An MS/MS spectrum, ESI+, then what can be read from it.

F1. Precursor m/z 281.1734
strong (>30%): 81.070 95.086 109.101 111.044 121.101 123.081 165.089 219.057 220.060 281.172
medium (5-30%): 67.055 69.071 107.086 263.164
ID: Precursor loses H2O to 263.164. Small ions: 123.081 C8H11O+, 121.101 C9H13+, 111.044 C6H7O2+, 109.101 C8H13+, 107.086 C8H11+, 95.086 C7H11+, 81.070 C6H9+. No confident formula. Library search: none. Observed at 2.3 min.

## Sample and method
Study organism: Rattus norvegicus
Mass spectrometer: Q Exactive
Method: wash method
Dataset: ONR Primary - Stool and Plasma
MassIVE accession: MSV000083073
